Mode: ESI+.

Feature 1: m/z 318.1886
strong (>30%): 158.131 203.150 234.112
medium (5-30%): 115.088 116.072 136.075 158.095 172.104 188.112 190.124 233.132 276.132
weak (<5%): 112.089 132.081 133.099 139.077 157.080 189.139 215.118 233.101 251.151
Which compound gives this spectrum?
Formula candidates: C15H28NO6+ 0.16. Retention 2.6 min.

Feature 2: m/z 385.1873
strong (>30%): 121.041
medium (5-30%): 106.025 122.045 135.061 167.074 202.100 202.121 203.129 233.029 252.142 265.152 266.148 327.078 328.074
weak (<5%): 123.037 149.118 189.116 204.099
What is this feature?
Ion formula probably C19H29O8+. This scan alone may not settle the call. Much of the strong signal is not assigned to this ion. Retention 2.8 min.

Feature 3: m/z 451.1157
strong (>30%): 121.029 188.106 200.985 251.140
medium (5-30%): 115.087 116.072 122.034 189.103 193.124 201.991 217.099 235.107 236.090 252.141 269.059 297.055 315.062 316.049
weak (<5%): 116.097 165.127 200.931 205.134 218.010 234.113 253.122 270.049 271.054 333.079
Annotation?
Ion formula probably C19H24NaO11+. Another ion of the same compound would help confirm this. Estimated probability 0.64. Retention 3.2 min.

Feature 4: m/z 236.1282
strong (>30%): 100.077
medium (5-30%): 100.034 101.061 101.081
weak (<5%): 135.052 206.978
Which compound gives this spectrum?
Ion C13H18NO3+, likely [M+H]+ of C13H17NO3; structure open. Estimated probability 0.82. Retention 3.3 min.
Structure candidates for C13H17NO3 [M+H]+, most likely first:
  romifenone, O=C(CCN1CCOCC1)c1ccccc1O: 50%
  none of these: 50%

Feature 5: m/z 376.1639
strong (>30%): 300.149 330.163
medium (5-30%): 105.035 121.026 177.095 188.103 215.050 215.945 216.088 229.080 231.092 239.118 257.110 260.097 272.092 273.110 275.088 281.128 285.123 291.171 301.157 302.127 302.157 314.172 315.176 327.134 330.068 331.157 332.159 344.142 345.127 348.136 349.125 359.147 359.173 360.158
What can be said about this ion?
Ion formula probably C19H23FN3O4+. This scan alone may not settle the call. Estimated probability 0.69. Retention 3.3 min.
Structure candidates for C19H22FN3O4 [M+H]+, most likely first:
  CC[N+]1([O-])CCN(c2cc3c(cc2F)c(=O)c(C(=O)O)cn3C2CC2)CC1: 24%
  CC1CCc2c(N3CC[N+](C)([O-])CC3)c(F)cc3c(=O)c(C(=O)O)cn1c23 (in silico): 3%
  none of these: 73%

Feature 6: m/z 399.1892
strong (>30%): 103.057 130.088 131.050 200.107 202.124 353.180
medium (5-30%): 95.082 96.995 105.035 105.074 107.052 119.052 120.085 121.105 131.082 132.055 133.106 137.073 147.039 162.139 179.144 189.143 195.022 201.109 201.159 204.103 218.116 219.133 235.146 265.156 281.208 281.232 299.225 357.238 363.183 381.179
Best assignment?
Mass differences fit H2O to 381.179. Ion formula probably C22H27N2O5+. Estimated probability 0.52. Retention 3.9 min.

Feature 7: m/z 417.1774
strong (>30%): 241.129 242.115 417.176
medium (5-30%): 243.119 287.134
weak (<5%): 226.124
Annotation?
Formula candidates: C20H25N4O6+ 0.12. Retention 4.5 min.

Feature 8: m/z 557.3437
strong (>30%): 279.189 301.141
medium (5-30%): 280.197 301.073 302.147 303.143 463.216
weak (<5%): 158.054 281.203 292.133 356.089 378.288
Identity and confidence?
Ion formula probably C28H52NaO9+. What was isolated is the M+2 isotope of that ion. Estimated probability 0.70. Retention 6.7 min.

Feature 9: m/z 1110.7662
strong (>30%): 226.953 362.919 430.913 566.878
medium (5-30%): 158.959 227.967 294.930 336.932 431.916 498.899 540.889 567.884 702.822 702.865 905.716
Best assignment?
Likely salt cluster ion: C16H12O28F6Na15+. Estimated probability 0.89. Retention 11.8 min.

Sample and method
Source given for the study: animalia
Acquired on: maXis
Preparation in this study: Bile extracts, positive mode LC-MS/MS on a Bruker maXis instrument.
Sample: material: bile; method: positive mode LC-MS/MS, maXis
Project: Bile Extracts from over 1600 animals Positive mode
